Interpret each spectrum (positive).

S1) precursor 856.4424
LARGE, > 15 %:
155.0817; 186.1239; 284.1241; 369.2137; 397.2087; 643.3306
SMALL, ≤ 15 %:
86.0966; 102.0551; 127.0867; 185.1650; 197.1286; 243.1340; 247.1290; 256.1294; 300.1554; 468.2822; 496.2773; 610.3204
Likely formula C37H61N9O14 ([M+H]+, ion C37H62N9O14+). Class: Carboxylic acids and derivatives. Eluted at 2.2 min.
Peak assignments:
- 86.0966 C5H12N+
- 102.0551 C4H8NO2+
- 127.0867 C6H11N2O+
- 155.0817 C7H11N2O2+
- 185.1650 C10H21N2O+
- 186.1239 C8H16N3O2+
- 197.1286 C10H17N2O2+
- 243.1340 C11H19N2O4+
- 247.1290 C10H19N2O5+
- 256.1294 C11H18N3O4+
- 284.1241 C12H18N3O5+
- 300.1554 C13H22N3O5+

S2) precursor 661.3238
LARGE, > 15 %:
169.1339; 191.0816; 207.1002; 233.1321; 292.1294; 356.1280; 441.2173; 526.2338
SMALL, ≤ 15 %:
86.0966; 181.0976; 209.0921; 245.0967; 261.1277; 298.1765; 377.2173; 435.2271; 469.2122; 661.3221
Fragments with one fitting formula: 169.1339 C9H17N2O+, 86.0966 C5H12N+. Formula candidates: C36H45N4O8+ 0.23. Eluted at 2.2 min.

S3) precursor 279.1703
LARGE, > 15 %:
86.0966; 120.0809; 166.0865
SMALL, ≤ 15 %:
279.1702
Tentatively H-Leu-Phe-OH, CC(C)CC(N)C(=O)NC(Cc1ccccc1)C(=O)O or a related isomer (C15H22N2O3, [M+H]+). Eluted at 2.3 min.
Peak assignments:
- 86.0966 C5H12N+
- 120.0809 C8H10N+
- 166.0865 C9H12NO2+
- 279.1702 C15H23N2O3+ precursor
Ranked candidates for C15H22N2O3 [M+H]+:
- H-Leu-Phe-OH, CC(C)CC(N)C(=O)NC(Cc1ccccc1)C(=O)O (53%)
- H-Ile-Phe, CCC(C)C(N)C(=O)NC(Cc1ccccc1)C(=O)O (6%)
- other (41%)

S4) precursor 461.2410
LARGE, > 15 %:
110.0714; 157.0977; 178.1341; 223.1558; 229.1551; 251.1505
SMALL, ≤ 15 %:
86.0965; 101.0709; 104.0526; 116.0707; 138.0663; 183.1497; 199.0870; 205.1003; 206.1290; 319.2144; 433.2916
Fragments with one fitting formula: 157.0977 C7H13N2O2+, 138.0663 C6H8N3O+, 110.0714 C5H8N3+, 101.0709 C4H9N2O+, 86.0965 C5H12N+. Possible markers: 110.0714 (histidine immonium). Eluted at 2.3 min.

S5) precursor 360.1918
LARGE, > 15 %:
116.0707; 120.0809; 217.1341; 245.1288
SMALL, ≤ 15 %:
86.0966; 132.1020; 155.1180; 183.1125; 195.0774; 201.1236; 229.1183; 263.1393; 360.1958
[M+H]+ of C19H25N3O4; probably Pro-Phe-Pro, O=C(NC(Cc1ccccc1)C(=O)N1CCCC1C(=O)O)C1CCCN1 or a near isomer. Class: Polypeptides. Eluted at 2.3 min.
Peak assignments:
- 86.0966 C5H12N+
- 116.0707 C5H10NO2+
- 120.0809 C8H10N+
- 201.1236 C9H17N2O3+
- 217.1341 C13H17N2O+
- 229.1183 C10H17N2O4+
- 245.1288 C14H17N2O2+
- 263.1393 C14H19N2O3+ (C5H7NO lost)
- 360.1958 C19H26N3O4+ precursor
Ranked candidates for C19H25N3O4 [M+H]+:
- Pro-Phe-Pro, O=C(NC(Cc1ccccc1)C(=O)N1CCCC1C(=O)O)C1CCCN1 (74%)
- Phe-Pro-Pro, NC(Cc1ccccc1)C(=O)N1CCCC1C(=O)N1CCCC1C(=O)O (8%)
- other (18%)

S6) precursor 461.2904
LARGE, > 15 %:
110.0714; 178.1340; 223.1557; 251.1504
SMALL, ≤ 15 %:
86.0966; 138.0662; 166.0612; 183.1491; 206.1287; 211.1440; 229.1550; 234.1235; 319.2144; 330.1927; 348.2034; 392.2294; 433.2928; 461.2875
Fragments with one fitting formula: 138.0662 C6H8N3O+, 110.0714 C5H8N3+, 86.0966 C5H12N+. Possible markers: 110.0714 (histidine immonium). Eluted at 2.3 min.

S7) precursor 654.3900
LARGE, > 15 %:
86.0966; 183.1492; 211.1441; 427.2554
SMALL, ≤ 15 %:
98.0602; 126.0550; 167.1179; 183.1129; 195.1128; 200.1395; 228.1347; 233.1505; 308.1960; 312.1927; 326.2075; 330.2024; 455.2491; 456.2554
Fragments with one fitting formula: 126.0550 C6H8NO2+, 98.0602 C5H8NO+, 86.0966 C5H12N+. Possible markers: 86.0966 (leucine or isoleucine immonium). Eluted at 2.4 min.

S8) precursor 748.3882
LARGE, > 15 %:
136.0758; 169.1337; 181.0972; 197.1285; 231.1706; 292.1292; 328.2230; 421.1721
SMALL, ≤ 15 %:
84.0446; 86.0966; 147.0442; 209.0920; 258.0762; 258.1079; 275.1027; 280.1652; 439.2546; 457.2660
Tentatively CC(C)CC(NC(=O)C(NC(=O)C1CCCN1C(=O)C(CCC(=O)O)NC(=O)C(CCC(N)=O)NC(=O)C(N)Cc1ccc(O)cc1)C(C)C)C(=O)O or a related isomer (C35H53N7O11, [M+H]+). Class: Carboxylic acids and derivatives. Eluted at 2.4 min.
Peak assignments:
- 84.0446 C4H6NO+
- 86.0966 C5H12N+
- 136.0758 C8H10NO+
- 147.0442 C9H7O2+
- 169.1337 C9H17N2O+
- 181.0972 C9H13N2O2+
- 197.1285 C10H17N2O2+
- 209.0920 C10H13N2O3+
- 231.1706 C11H23N2O3+
- 258.0762 C14H12NO4+
- 258.1079 C10H16N3O5+
- 275.1027 C14H15N2O4+
- 280.1652 C14H22N3O3+
- 292.1292 C14H18N3O4+
- 328.2230 C16H30N3O4+
Ranked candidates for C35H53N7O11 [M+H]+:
- CC(C)CC(NC(=O)C(NC(=O)C1CCCN1C(=O)C(CCC(=O)O)NC(=O)C(CCC(N)=O)NC(=O)C(N)Cc1ccc(O)cc1)C(C)C)C(=O)O (37%)
- other (63%)

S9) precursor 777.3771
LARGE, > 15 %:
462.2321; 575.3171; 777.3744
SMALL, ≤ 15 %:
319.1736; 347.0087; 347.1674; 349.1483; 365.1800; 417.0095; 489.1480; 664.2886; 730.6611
Best ion formula, uncertain: C33H54N8NaO12+. Eluted at 2.5 min.

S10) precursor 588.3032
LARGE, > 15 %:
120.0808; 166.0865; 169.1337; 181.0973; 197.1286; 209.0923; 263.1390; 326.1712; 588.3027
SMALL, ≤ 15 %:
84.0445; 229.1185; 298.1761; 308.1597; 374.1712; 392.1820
[M+H]+ of C29H41N5O8; probably CC(C)C(NC(=O)C1CCCN1)C(=O)NC(CCC(=O)O)C(=O)N1CCCC1C(=O)NC(Cc1ccccc1)C(=O)O or a near isomer. Class: Polypeptides. Eluted at 2.5 min.
Peak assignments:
- 120.0808 C8H10N+
- 166.0865 C9H12NO2+
- 169.1337 C9H17N2O+
- 181.0973 C9H13N2O2+
- 197.1286 C10H17N2O2+
- 209.0923 C10H13N2O3+
- 263.1390 C14H19N2O3+
- 326.1712 C15H24N3O5+
- 374.1712 C19H24N3O5+
- 392.1820 C19H26N3O6+
- 588.3027 C29H42N5O8+ precursor
Ranked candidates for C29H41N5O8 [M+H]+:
- CC(C)C(NC(=O)C1CCCN1)C(=O)NC(CCC(=O)O)C(=O)N1CCCC1C(=O)NC(Cc1ccccc1)C(=O)O (79%)
- other (21%)

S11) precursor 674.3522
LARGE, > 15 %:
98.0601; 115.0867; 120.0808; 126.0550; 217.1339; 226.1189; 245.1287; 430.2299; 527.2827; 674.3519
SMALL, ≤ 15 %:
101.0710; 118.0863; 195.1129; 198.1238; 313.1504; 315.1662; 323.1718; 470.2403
[M+H]+ of C32H47N7O9; probably CC(C)C(NC(=O)C(CO)NC(=O)C(CCC(N)=O)NC(=O)C1CCCN1C(=O)C1CCCN1C(=O)C(N)Cc1ccccc1)C(=O)O or a near isomer. Eluted at 2.5 min.
Peak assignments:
- 98.0601 C5H8NO+
- 101.0710 C4H9N2O+
- 115.0867 C5H11N2O+
- 118.0863 C5H12NO2+
- 120.0808 C8H10N+
- 126.0550 C6H8NO2+
- 195.1129 C10H15N2O2+
- 198.1238 C9H16N3O2+
- 217.1339 C13H17N2O+
- 226.1189 C10H16N3O3+
- 245.1287 C14H17N2O2+
- 323.1718 C15H23N4O4+
- 430.2299 C18H32N5O7+
- 527.2827 C23H39N6O8+
- 674.3519 C32H48N7O9+ precursor
Ranked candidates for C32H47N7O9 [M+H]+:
- CC(C)C(NC(=O)C(CO)NC(=O)C(CCC(N)=O)NC(=O)C1CCCN1C(=O)C1CCCN1C(=O)C(N)Cc1ccccc1)C(=O)O (75%)
- other (25%)

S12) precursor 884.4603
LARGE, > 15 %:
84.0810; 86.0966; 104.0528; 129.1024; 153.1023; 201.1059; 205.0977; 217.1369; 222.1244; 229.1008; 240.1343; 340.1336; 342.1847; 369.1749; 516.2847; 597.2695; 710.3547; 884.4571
Fragments with one fitting formula: 153.1023 C8H13N2O+, 129.1024 C6H13N2O+, 86.0966 C5H12N+, 84.0810 C5H10N+. Possible markers: 86.0966 (leucine or isoleucine immonium), 84.0810 (lysine or pipecolate immonium). Eluted at 2.5 min.

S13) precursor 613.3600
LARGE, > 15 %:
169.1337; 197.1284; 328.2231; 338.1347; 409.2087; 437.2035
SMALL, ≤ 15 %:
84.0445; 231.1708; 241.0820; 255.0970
Fragments with one fitting formula: 169.1337 C9H17N2O+. Formula candidates: C33H49N4O7+ 0.31. Eluted at 2.5 min.

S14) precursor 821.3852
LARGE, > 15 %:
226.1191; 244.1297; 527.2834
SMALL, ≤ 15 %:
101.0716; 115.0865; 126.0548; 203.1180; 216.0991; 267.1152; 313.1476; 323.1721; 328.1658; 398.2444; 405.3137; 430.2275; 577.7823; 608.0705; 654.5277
Fragments with one fitting formula: 126.0548 C6H8NO2+, 101.0716 C4H9N2O+. Eluted at 2.5 min.

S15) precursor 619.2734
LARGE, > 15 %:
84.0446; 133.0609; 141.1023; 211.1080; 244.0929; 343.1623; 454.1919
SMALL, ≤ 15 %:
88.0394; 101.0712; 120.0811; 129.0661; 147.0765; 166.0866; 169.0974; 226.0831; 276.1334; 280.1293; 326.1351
Fragments with one fitting formula: 169.0974 C8H13N2O2+, 166.0866 C9H12NO2+, 147.0765 C5H11N2O3+, 141.1023 C7H13N2O+, 129.0661 C5H9N2O2+, 120.0811 C8H10N+, 101.0712 C4H9N2O+, 88.0394 C3H6NO2+, 84.0446 C4H6NO+. Possible markers: 84.0446 (glutamate or glutamine fragment). Eluted at 2.5 min.

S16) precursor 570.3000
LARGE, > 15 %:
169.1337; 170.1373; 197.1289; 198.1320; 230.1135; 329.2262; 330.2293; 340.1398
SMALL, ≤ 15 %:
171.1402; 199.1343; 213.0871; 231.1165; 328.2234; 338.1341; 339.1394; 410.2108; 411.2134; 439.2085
Fragments with one fitting formula: 169.1337 C9H17N2O+. Eluted at 2.5 min.

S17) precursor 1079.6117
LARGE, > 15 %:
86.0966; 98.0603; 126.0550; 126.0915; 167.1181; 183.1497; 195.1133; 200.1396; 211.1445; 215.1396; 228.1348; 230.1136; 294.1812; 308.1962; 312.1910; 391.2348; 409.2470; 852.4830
Tentatively CCC(C)C(NC(=O)C(N)CC(N)=O)C(=O)N1CCCC1C(=O)N1CCCC1C(=O)NC(CC(C)C)C(=O)NC(C(=O)NC(CCC(N)=O)C(=O)NC(C(=O)N1CCCC1C(=O)NC(C(=O)O)C(C)C)C(C)O)C(C)O or a related isomer (C49H82N12O15, [M+H]+). Eluted at 2.6 min.
Peak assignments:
- 86.0966 C5H12N+
- 98.0603 C5H8NO+
- 126.0550 C6H8NO2+
- 126.0915 C7H12NO+
- 167.1181 C9H15N2O+
- 183.1497 C10H19N2O+
- 195.1133 C10H15N2O2+
- 200.1396 C9H18N3O2+
- 211.1445 C11H19N2O2+
- 215.1396 C10H19N2O3+
- 228.1348 C10H18N3O3+
- 230.1136 C9H16N3O4+
- 294.1812 C15H24N3O3+
- 308.1962 C16H26N3O3+
- 409.2470 C21H29N8O+
Ranked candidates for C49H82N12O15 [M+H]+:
- CCC(C)C(NC(=O)C(N)CC(N)=O)C(=O)N1CCCC1C(=O)N1CCCC1C(=O)NC(CC(C)C)C(=O)NC(C(=O)NC(CCC(N)=O)C(=O)NC(C(=O)N1CCCC1C(=O)NC(C(=O)O)C(C)C)C(C)O)C(C)O (29%)
- other (71%)

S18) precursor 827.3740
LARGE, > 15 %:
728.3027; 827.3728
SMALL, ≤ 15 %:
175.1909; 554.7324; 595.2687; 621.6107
Likely formula C37H56N8O10S ([M+Na]+, ion C37H56N8NaO10S+). Another ion of the same compound would help confirm this. Eluted at 2.6 min.
Peak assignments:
- 175.1909 C8H23N4+
- 728.3027 C32H47N7NaO9S+ (C5H9NO lost)
- 827.3728 C37H56N8NaO10S+ precursor

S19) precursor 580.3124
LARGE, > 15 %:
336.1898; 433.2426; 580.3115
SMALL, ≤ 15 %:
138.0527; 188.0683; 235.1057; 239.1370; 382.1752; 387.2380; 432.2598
[M+Na]+ of C29H43N5O6; probably CC(C)C(N)C(=O)NC(C(=O)N1CCCC1C(=O)N1CCCC1C(=O)NC(Cc1ccccc1)C(=O)O)C(C)C or a near isomer. Eluted at 2.6 min.
Peak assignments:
- 138.0527 C5H9NNaO2+
- 235.1057 C10H16N2NaO3+
- 239.1370 C10H20N2NaO3+
- 336.1898 C15H27N3NaO4+
- 433.2426 C20H34N4NaO5+
- 580.3115 C29H43N5NaO6+ precursor
Ranked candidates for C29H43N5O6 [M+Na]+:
- CC(C)C(N)C(=O)NC(C(=O)N1CCCC1C(=O)N1CCCC1C(=O)NC(Cc1ccccc1)C(=O)O)C(C)C (78%)
- other (22%)

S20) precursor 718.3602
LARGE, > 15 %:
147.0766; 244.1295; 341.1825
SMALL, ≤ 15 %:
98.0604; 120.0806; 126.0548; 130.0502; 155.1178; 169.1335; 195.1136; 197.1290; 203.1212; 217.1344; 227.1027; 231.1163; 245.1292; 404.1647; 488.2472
Tentatively CSCCC(NC(=O)C(N)C(C)C)C(=O)NC(Cc1ccccc1)C(=O)N1CCCC1C(=O)N1CCCC1C(=O)NC(CCC(N)=O)C(=O)O or a related isomer (C34H51N7O8S, [M+H]+). Class: Polypeptides. Eluted at 2.6 min.
Peak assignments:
- 98.0604 C5H8NO+
- 120.0806 C8H10N+
- 126.0548 C6H8NO2+
- 130.0502 C5H8NO3+
- 147.0766 C5H11N2O3+
- 155.1178 C8H15N2O+
- 195.1136 C10H15N2O2+
- 203.1212 C9H19N2OS+
- 217.1344 C13H17N2O+
- 227.1027 C10H15N2O4+
- 244.1295 C10H18N3O4+
- 245.1292 C14H17N2O2+
- 341.1825 C15H25N4O5+
Ranked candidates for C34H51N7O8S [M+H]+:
- CSCCC(NC(=O)C(N)C(C)C)C(=O)NC(Cc1ccccc1)C(=O)N1CCCC1C(=O)N1CCCC1C(=O)NC(CCC(N)=O)C(=O)O (56%)
- other (44%)

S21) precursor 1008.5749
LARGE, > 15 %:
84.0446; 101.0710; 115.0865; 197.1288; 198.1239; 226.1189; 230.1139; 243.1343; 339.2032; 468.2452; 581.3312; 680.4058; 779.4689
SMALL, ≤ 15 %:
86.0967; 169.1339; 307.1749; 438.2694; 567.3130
Tentatively CCC(C)C(NC(=O)C(CCC(=O)O)NC(=O)C(CC(C)C)NC(=O)C(CCC(N)=O)NC(=O)C1CCCN1C(=O)C(N)C(C)C)C(=O)NC(C(=O)N1CCCC1C(=O)NC(CC(N)=O)C(=O)O)C(C)C or a related isomer (C46H77N11O14, [M+H]+). Eluted at 2.7 min.
Peak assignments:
- 84.0446 C4H6NO+
- 86.0967 C5H12N+
- 101.0710 C4H9N2O+
- 115.0865 C5H11N2O+
- 169.1339 C9H17N2O+
- 197.1288 C10H17N2O2+
- 198.1239 C9H16N3O2+
- 226.1189 C10H16N3O3+
- 230.1139 C9H16N3O4+
- 243.1343 C11H19N2O4+
- 438.2694 C20H40NO9+
Ranked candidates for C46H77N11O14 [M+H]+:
- CCC(C)C(NC(=O)C(CCC(=O)O)NC(=O)C(CC(C)C)NC(=O)C(CCC(N)=O)NC(=O)C1CCCN1C(=O)C(N)C(C)C)C(=O)NC(C(=O)N1CCCC1C(=O)NC(CC(N)=O)C(=O)O)C(C)C (24%)
- other (76%)

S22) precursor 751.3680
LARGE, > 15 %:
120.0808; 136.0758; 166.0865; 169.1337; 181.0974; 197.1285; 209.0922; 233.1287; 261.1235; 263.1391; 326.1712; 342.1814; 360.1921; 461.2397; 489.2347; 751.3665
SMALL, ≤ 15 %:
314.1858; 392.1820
[M+H]+ of C38H50N6O10; probably CC(C)C(NC(=O)C1CCCN1C(=O)C(N)Cc1ccc(O)cc1)C(=O)NC(CCC(=O)O)C(=O)N1CCCC1C(=O)NC(Cc1ccccc1)C(=O)O or a near isomer. Eluted at 2.7 min.
Peak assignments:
- 120.0808 C8H10N+
- 136.0758 C8H10NO+
- 166.0865 C9H12NO2+
- 169.1337 C9H17N2O+
- 181.0974 C9H13N2O2+
- 197.1285 C10H17N2O2+
- 209.0922 C10H13N2O3+
- 233.1287 C13H17N2O2+
- 261.1235 C14H17N2O3+
- 263.1391 C14H19N2O3+
- 314.1858 C18H24N3O2+
- 326.1712 C15H24N3O5+
- 342.1814 C19H24N3O3+
- 360.1921 C19H26N3O4+
- 392.1820 C19H26N3O6+
- 489.2347 C24H33N4O7+
- 751.3665 C38H51N6O10+ precursor
Ranked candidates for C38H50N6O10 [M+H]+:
- CC(C)C(NC(=O)C1CCCN1C(=O)C(N)Cc1ccc(O)cc1)C(=O)NC(CCC(=O)O)C(=O)N1CCCC1C(=O)NC(Cc1ccccc1)C(=O)O (79%)
- other (21%)

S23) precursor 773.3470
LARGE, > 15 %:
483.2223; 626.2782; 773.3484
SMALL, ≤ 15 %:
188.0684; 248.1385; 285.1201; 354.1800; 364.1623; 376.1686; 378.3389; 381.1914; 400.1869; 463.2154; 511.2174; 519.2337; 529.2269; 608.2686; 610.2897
Tentatively CC(C)C(NC(=O)C1CCCN1C(=O)C(N)Cc1ccc(O)cc1)C(=O)NC(CCC(=O)O)C(=O)N1CCCC1C(=O)NC(Cc1ccccc1)C(=O)O or a related isomer (C38H50N6O10, [M+Na]+). Eluted at 2.7 min.
Peak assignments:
- 188.0684 C9H11NNaO2+
- 400.1869 C21H26N3O5+
- 608.2686 C29H39N5NaO8+
- 626.2782 C29H41N5NaO9+
- 773.3484 C38H50N6NaO10+ precursor
Ranked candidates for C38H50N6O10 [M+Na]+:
- CC(C)C(NC(=O)C1CCCN1C(=O)C(N)Cc1ccc(O)cc1)C(=O)NC(CCC(=O)O)C(=O)N1CCCC1C(=O)NC(Cc1ccccc1)C(=O)O (53%)
- CC(C)C(NC(=O)C(N)Cc1ccc(O)cc1)C(=O)N1CCCC1C(=O)NC(CCC(=O)O)C(=O)N1CCCC1C(=O)NC(Cc1ccccc1)C(=O)O (8%)
- other (39%)

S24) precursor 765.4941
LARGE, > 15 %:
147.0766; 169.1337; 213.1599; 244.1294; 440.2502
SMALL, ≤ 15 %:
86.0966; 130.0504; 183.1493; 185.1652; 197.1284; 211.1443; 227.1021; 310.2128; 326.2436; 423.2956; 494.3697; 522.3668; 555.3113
Fragments with one fitting formula: 169.1337 C9H17N2O+, 147.0766 C5H11N2O3+, 86.0966 C5H12N+. Eluted at 2.8 min.

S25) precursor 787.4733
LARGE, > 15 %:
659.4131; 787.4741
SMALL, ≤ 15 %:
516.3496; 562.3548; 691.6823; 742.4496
Best ion formula, uncertain: C37H64N8NaO9+. Another ion of the same compound would help confirm this. Eluted at 2.8 min.
Peak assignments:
- 742.4496 C36H61N7NaO8+ (CH3NO lost)
- 787.4741 C37H64N8NaO9+ precursor

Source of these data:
Organisms in the study include: Pseudomonas, Bacillus
MS platform: Q Exactive
Study design: Time course of interaction between Pseudomonas and Bacillus in LB medium, sampled at 24, 48, 72 and 96 hours. Cultures include Bacillus strain 3610, Pseudomonas strain 1606, a T6SS-related strain and a triple mutant, plus LB medium controls.
Sample: time: 72 hours
Dataset: Pseud Bac timecourse
Repository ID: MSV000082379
